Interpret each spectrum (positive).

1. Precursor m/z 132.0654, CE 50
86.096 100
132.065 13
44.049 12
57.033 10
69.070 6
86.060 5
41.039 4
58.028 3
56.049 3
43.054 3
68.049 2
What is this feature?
Ion formula C5H10NO3+; adduct and structure open. Some main peaks are unassigned, so the spectrum may be mixed. The spectrum may be mixed. Observed at 725 s.

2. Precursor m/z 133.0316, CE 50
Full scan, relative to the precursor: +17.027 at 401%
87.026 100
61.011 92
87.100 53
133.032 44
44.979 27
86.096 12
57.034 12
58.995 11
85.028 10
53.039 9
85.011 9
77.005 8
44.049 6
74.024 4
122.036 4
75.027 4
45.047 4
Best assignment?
Precursor loses CH2O2 to 87.026. By mass alone: 85.028 C4H5O2+, 57.034 C3H5O+, 53.039 C4H5+. No confident formula. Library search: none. Observed at 725 s.

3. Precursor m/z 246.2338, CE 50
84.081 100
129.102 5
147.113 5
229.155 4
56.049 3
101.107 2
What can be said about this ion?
No confident formula. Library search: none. The spectrum may be mixed. Observed at 725 s.

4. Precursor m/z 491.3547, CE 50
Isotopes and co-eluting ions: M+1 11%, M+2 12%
86.097 100 C5H12N+
72.080 54 C4H10N+
84.044 51 C4H6NO+
84.081 49 C5H10N+
130.051 44
70.065 38 C4H8N+
148.061 38
70.029 37 C3H4NO+
275.182 31 C10H23N6O3+
455.059 31
56.984 27
What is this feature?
Likely formula C11H23N3O3 ([2M+H]+, ion C22H47N6O6+). This ion alone may not settle the call. Confidence 0.85. Observed at 726 s.

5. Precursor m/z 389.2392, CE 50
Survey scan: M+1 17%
84.081 100 C5H10N+
129.102 35 C6H13N2O+
86.096 29 C5H12N+
130.086 11 C6H12NO2+
147.113 8 C6H15N2O2+
102.054 7 C4H8NO2+
258.144 6 C11H20N3O4+
84.044 6 C4H6NO+
215.138 3
240.134 3
101.108 3
389.243 3 C17H33N4O6+ (precursor)
276.156 3
56.049 3
70.065 2
Best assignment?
Tentatively Lys-Ile-Glu, CCC(C)C(NC(=O)C(N)CCCCN)C(=O)NC(CCC(=O)O)C(=O)O or a related isomer (C17H32N4O6, [M+H]+). Confidence 0.51. Observed at 726 s.
Candidates for C17H32N4O6 [M+H]+, with the chance of each: Lys-Ile-Glu, CCC(C)C(NC(=O)C(N)CCCCN)C(=O)NC(CCC(=O)O)C(=O)O: 0.30; Lys-Leu-Glu, CC(C)CC(NC(=O)C(N)CCCCN)C(=O)NC(CCC(=O)O)C(=O)O: 0.11; not listed: 0.59

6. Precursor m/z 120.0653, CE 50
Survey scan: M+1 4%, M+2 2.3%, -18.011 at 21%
103.054 100
74.060 77 C3H8NO+ loss of CH2O2
56.049 68 C3H6N+ loss of CH2O2 + H2O
93.070 15
102.055 14 C4H8NO2+ loss of H2O
91.054 9
77.039 8
57.033 7 C3H5O+ loss of CH5NO2
84.044 5 C4H6NO+ loss of 2 H2O
42.034 4 C2H4N+ loss of C2H6O3
105.044 4
95.049 3
Annotation?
Ion formula C4H10NO3+; adduct and structure open. Likely class: Carboxylic acids and derivatives. May be an in-source fragment. Confidence 1.00. Observed at 727 s.

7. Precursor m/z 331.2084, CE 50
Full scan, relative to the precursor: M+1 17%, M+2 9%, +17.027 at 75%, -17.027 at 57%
70.065 100 C4H8N+
72.081 27 C4H10N+
331.207 24 C13H27N6O4+ (precursor)
84.081 20 C5H10N+
112.087 16 C5H10N3+
211.156 15
129.103 13 C6H13N2O+
60.056 11
71.049 10 C4H7O+
175.119 9 C6H15N4O2+
56.050 6 C3H6N+
158.092 5 C6H12N3O2+
63.001 4
130.086 4 C6H12NO2+
169.804 4
What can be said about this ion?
Tentatively Arg-Val-Gly, CC(C)C(NC(=O)C(N)CCCN=C(N)N)C(=O)NCC(=O)O or a related isomer (C13H26N6O4, [M+H]+). Likely class: Carboxylic acids and derivatives. Confidence 0.51. Observed at 727 s.
Candidates for C13H26N6O4 [M+H]+, with the chance of each: Arg-Val-Gly, CC(C)C(NC(=O)C(N)CCCN=C(N)N)C(=O)NCC(=O)O: 0.40; not listed: 0.60

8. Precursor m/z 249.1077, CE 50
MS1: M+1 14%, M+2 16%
74.060 100 C3H8NO+
56.049 42 C3H6N+
84.044 39 C4H6NO+
148.060 29 C5H10NO4+
72.081 25 C4H10N+
130.050 18 C5H8NO3+
110.071 16
85.084 15
102.055 11 C4H8NO2+
108.056 11 C7H8O+•
84.081 10 C5H10N+
167.796 7
100.940 7
64.987 7 HO4+
What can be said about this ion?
Tentatively Thr-Glu, CC(O)C(N)C(=O)NC(CCC(=O)O)C(=O)O or a related isomer (C9H16N2O6, [M+H]+). Likely class: Carboxylic acids and derivatives. Confidence 0.69. Observed at 727 s.
Candidates for C9H16N2O6 [M+H]+, with the chance of each: Thr-Glu, CC(O)C(N)C(=O)NC(CCC(=O)O)C(=O)O: 0.69; not listed: 0.31

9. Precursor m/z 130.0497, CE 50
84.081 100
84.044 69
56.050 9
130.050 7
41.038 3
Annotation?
Ion formula C5H8NO3+; adduct and structure open. Some main peaks are unassigned, so the spectrum may be mixed. The spectrum may be mixed. Observed at 727 s.

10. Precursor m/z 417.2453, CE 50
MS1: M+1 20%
70.065 100 C4H8N+
417.246 24 C17H33N6O6+ (precursor)
304.161 22 C11H22N5O5+
112.087 19 C5H10N3+
241.129 13 C10H17N4O3+
287.135 12 C11H19N4O5+
86.096 11 C5H12N+
60.056 10
400.221 9
84.081 9 C5H10N+
84.044 6 C4H6NO+
140.082 5 C6H10N3O+
175.119 5 C6H15N4O2+
129.102 4
115.087 4
199.108 4
71.049 3
243.136 3
Which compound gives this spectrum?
Tentatively Arg-Glu-Ile, CCC(C)C(NC(=O)C(CCC(=O)O)NC(=O)C(N)CCCN=C(N)N)C(=O)O or a related isomer (C17H32N6O6, [M+H]+). Confidence 0.52. Observed at 728 s.
Candidates for C17H32N6O6 [M+H]+, with the chance of each: Arg-Glu-Ile, CCC(C)C(NC(=O)C(CCC(=O)O)NC(=O)C(N)CCCN=C(N)N)C(=O)O: 0.18; Arg-Glu-Leu, CC(C)CC(NC(=O)C(CCC(=O)O)NC(=O)C(N)CCCN=C(N)N)C(=O)O: 0.11; not listed: 0.71

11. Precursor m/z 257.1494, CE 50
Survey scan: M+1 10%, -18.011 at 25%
98.096 100 C6H12N+
98.060 48 C5H8NO+
70.065 30 C4H8N+
110.071 18
84.081 8 C5H10N+
126.055 6 C6H8NO2+
156.077 4
112.076 4
What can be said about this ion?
Likely formula C12H20N2O4 ([M+H]+, ion C12H21N2O4+). Confidence 0.75. Observed at 728 s.
Candidates for C12H20N2O4 [M+H]+, with the chance of each: CCC(C)C(NC(=O)CN1CCCC1=O)C(=O)O: 0.10; CC(C)CC(NC(=O)C1CCCN1C=O)C(=O)O (in silico): 0.06; CCC(C)C(NC(=O)C1CCCN1C=O)C(=O)O (in silico): 0.05; CC(C)CC(NC(=O)CN1CCCC1=O)C(=O)O: 0.03; not listed: 0.76

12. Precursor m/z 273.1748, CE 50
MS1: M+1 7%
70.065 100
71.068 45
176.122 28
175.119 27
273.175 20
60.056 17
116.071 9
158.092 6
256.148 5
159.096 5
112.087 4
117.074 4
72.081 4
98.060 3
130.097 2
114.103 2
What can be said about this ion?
Likely formula C11H21N5O3 ([M+H]+, ion C11H22N5O3+). The selected precursor is its M+1 isotope peak. Confidence 0.93. Observed at 728 s.

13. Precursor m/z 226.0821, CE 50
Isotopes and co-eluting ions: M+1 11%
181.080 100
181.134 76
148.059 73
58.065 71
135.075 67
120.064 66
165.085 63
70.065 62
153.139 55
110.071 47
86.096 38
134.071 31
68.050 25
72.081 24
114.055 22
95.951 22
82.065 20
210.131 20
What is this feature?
Ion formula C9H12N3O4+; adduct and structure open. A better scan would help confirm this. Some main peaks are unassigned, so the spectrum may be mixed. Observed at 728 s.

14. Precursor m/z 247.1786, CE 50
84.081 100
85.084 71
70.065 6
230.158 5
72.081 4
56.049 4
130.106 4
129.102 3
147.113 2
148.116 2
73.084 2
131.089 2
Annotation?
By mass alone: 84.081 C5H10N+, 70.065 C4H8N+. Often a marker: 84.081 (lysine or pipecolate immonium); isomers are possible. No confident formula. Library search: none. The spectrum may be mixed. Observed at 729 s.

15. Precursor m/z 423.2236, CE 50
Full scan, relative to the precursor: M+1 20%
84.081 100 C5H10N+
129.102 60 C6H13N2O+
51.902 12
247.978 10
Identity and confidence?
Best ion formula, uncertain: C20H31N4O6+. Confidence 0.51. Observed at 729 s.
Candidates for C20H30N4O6 [M+H]+, with the chance of each: Glu-Lys-Phe, NCCCCC(NC(=O)C(N)CCC(=O)O)C(=O)NC(Cc1ccccc1)C(=O)O: 0.16; not listed: 0.84

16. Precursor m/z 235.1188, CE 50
110.071 100 C5H8N3+
235.119 75 C11H15N4O2+ (precursor)
74.060 55 C3H8NO+
70.065 41 C4H8N+
102.055 25 C4H8NO2+
60.044 22 C2H6NO+
70.029 20 C3H4NO+
120.065 20
56.049 19 C3H6N+
84.045 18 C4H6NO+
88.039 15 C3H6NO2+
82.053 15
144.065 13
74.024 13 C2H4NO2+
130.050 12
162.102 10 C9H12N3+ loss of C2H3NO2
207.123 8 C10H15N4O+ loss of CO
217.110 8
What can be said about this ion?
Tentatively Cyclo(his-pro), O=C1C(Cc2cnc[nH]2)N=C(O)C2CCCN12 (C11H14N4O2, [M+H]+). A better scan would help confirm this. Confidence 0.65. The spectrum may be mixed. Observed at 729 s.
Candidates for C11H14N4O2 [M+H]+, with the chance of each: Cyclo(his-pro), O=C1C(Cc2cnc[nH]2)N=C(O)C2CCCN12: 0.65; CC1CC2NC(=O)C(Cc3cnc[nH]3)N2C1=O (in silico): 0.03; not listed: 0.32

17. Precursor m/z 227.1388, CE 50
181.080 100
70.065 84 C4H8N+
58.065 82 C3H8N+
181.134 78 C10H17N2O+ loss of CH2O2
135.075 67
68.049 59 C4H6N+
165.085 58
153.138 52 C9H17N2+ loss of C2H2O3
72.081 48 C4H10N+
86.097 45 C5H12N+
82.065 37 C5H8N+
227.140 35 C11H19N2O3+ (precursor)
148.058 34
110.071 33
120.064 33
55.054 29 C4H7+
137.091 23 C4H13N2O3+ loss of C7H6
134.112 22
What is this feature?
Likely formula C11H18N2O3 ([M+H]+, ion C11H19N2O3+). Likely class: Carboxylic acids and derivatives. A better scan would help confirm this. Confidence 0.91. The spectrum may be mixed. Observed at 729 s.
Candidates for C11H18N2O3 [M+H]+, with the chance of each: cyclo(L-Leu-L-4-Hyp), CC(C)CC1NC(=O)C2CC(O)CN2C1=O: 0.10; CC(C)CC1NC(=O)C2C(O)CCN2C1=O: 0.09; CCC(C)C1NC(=O)C2C(O)CCN2C1=O: 0.07; CCC(C)C1NC(=O)C2CCC(O)N2C1=O: 0.04; Staphyloamide A, CCC(C)C1NC(=O)C2(O)CCCN2C1=O: 0.04; not listed: 0.66

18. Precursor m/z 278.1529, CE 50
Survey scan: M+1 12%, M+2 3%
84.081 100 C5H10N+
56.049 53 C3H6N+
130.086 33 C6H12NO2+
61.011 32 C2H5S+
104.053 31 C4H10NS+
147.113 26 C6H15N2O2+
129.102 25 C6H13N2O+
74.060 3
278.153 3 C11H24N3O3S+ (precursor)
101.107 2
Best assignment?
Tentatively methionyllysine, CSCCC(N)C(=O)NC(CCCCN)C(=O)O or a related isomer (C11H23N3O3S, [M+H]+). Likely class: Carboxylic acids and derivatives. Confidence 0.66. Observed at 729 s.
Candidates for C11H23N3O3S [M+H]+, with the chance of each: methionyllysine, CSCCC(N)C(=O)NC(CCCCN)C(=O)O: 0.66; not listed: 0.34

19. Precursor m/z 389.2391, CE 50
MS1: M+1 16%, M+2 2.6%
84.081 100 C5H10N+
86.096 43 C5H12N+
129.102 37 C6H13N2O+
130.086 18 C6H12NO2+
147.113 16 C6H15N2O2+
84.044 11 C4H6NO+
258.144 9 C11H20N3O4+
215.138 8 C10H19N2O3+
102.055 7 C4H8NO2+
276.157 4
389.242 4 C17H33N4O6+ (precursor)
101.107 4
240.135 4
56.049 3
70.065 3
243.133 2
What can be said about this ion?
Tentatively Lys-Ile-Glu, CCC(C)C(NC(=O)C(N)CCCCN)C(=O)NC(CCC(=O)O)C(=O)O or a related isomer (C17H32N4O6, [M+H]+). Confidence 0.50. Observed at 730 s.
Candidates for C17H32N4O6 [M+H]+, with the chance of each: Lys-Ile-Glu, CCC(C)C(NC(=O)C(N)CCCCN)C(=O)NC(CCC(=O)O)C(=O)O: 0.30; Lys-Leu-Glu, CC(C)CC(NC(=O)C(N)CCCCN)C(=O)NC(CCC(=O)O)C(=O)O: 0.11; not listed: 0.59

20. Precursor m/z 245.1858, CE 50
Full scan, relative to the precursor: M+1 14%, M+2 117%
86.096 100 C5H12N+
84.081 64 C5H10N+
70.065 27 C4H8N+
129.102 9 C6H13N2O+
69.070 7 C5H9+
72.081 4 C4H10N+
120.081 4
98.097 3
181.097 3
183.149 2
154.073 2
58.065 2
Which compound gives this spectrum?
Tentatively H-Leu-Ile-OH, CCC(C)C(NC(=O)C(N)CC(C)C)C(=O)O or a related isomer (C12H24N2O3, [M+H]+). Confidence 0.54. Observed at 731 s.

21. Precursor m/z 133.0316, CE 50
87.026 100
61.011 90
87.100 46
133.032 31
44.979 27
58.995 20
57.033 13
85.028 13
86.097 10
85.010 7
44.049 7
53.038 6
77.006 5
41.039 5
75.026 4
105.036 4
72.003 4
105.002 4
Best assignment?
Precursor loses CH2O2 to 87.026. By mass alone: 85.028 C4H5O2+, 57.033 C3H5O+, 53.038 C4H5+. No confident formula. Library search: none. The spectrum may be mixed. Observed at 731 s.

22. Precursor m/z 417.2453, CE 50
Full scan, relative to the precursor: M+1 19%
70.065 100 C4H8N+
112.087 21 C5H10N3+
304.162 17 C11H22N5O5+
417.246 15 C17H33N6O6+ (precursor)
60.056 13
86.096 13 C5H12N+
241.129 11 C10H17N4O3+
84.081 9 C5H10N+
84.044 8 C4H6NO+
287.137 8
400.224 6
129.103 5
101.094 5
133.984 5
83.049 4 C5H7O+
Which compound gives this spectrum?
Tentatively Arg-Glu-Ile, CCC(C)C(NC(=O)C(CCC(=O)O)NC(=O)C(N)CCCN=C(N)N)C(=O)O or a related isomer (C17H32N6O6, [M+H]+). Likely class: Polypeptides. Confidence 0.52. Observed at 732 s.
Candidates for C17H32N6O6 [M+H]+, with the chance of each: Arg-Glu-Ile, CCC(C)C(NC(=O)C(CCC(=O)O)NC(=O)C(N)CCCN=C(N)N)C(=O)O: 0.18; Arg-Glu-Leu, CC(C)CC(NC(=O)C(CCC(=O)O)NC(=O)C(N)CCCN=C(N)N)C(=O)O: 0.11; not listed: 0.71

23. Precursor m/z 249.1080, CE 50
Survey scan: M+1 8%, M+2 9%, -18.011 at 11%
74.060 100 C3H8NO+
56.049 43 C3H6N+
84.044 41 C4H6NO+
72.081 29 C4H10N+
148.061 20 C5H10NO4+
130.049 19 C5H8NO3+
102.055 19 C4H8NO2+
70.065 12 C4H8N+
108.056 10
110.071 10
84.081 9 C5H10N+
133.941 9
58.065 9 C3H8N+
Annotation?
[M+H]+ of C9H16N2O6; probably Thr-Glu, CC(O)C(N)C(=O)NC(CCC(=O)O)C(=O)O or a near isomer. Confidence 0.71. Observed at 733 s.
Candidates for C9H16N2O6 [M+H]+, with the chance of each: Thr-Glu, CC(O)C(N)C(=O)NC(CCC(=O)O)C(=O)O: 0.71; not listed: 0.29

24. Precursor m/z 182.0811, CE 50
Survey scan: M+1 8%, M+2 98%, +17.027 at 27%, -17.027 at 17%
136.076 100 C8H10NO+ loss of CH2O2
123.044 79 C7H7O2+ loss of C2H5NO
91.054 71 C7H7+ loss of C2H5NO3
119.061 49
119.050 43
136.087 42
122.071 33
164.081 32
95.049 31 C6H7O+ loss of C3H5NO2
165.053 27
109.076 24
95.061 23
Identity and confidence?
Ion formula C9H12NO3+; adduct and structure open. A better scan would help confirm this. Confidence 0.98. Observed at 733 s.
Candidates for C9H11NO3 [M+H]+, with the chance of each: Tyrosine, NC(Cc1ccc(O)cc1)C(=O)O: 0.31; 3-Hydroxyphenylalanine, NC(Cc1cccc(O)c1)C(=O)O: 0.04; o-Tyrosine, NC(Cc1ccccc1O)C(=O)O: 0.03; not listed: 0.62

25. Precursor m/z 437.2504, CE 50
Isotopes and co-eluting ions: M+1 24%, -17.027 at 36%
70.065 100 C4H8N+
72.081 22 C4H10N+
274.189 15
127.087 11 C6H11N2O+
56.049 9 C3H6N+
365.260 6
357.306 6
50.937 6
110.116 5
279.236 5
112.087 5 C5H10N3+
Identity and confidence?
Likely formula C20H32N6O5 ([M+H]+, ion C20H33N6O5+). Confidence 0.80. Observed at 733 s.
Candidates for C20H32N6O5 [M+H]+, with the chance of each: Arg-Val-Tyr, CC(C)C(NC(=O)C(N)CCCN=C(N)N)C(=O)NC(Cc1ccc(O)cc1)C(=O)O: 0.05; Val-Arg-Tyr, CC(C)C(N)C(=O)NC(CCCN=C(N)N)C(=O)NC(Cc1ccc(O)cc1)C(=O)O: 0.05; not listed: 0.90

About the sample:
Organism or sample type: Escherichia coli
Mass spectrometer: Thermo Orbitrap Exploris 240
Sample metadata: material: culture supernatant; strain: clinical isolate; treatment: untreated growth control; time: 0 h
Project: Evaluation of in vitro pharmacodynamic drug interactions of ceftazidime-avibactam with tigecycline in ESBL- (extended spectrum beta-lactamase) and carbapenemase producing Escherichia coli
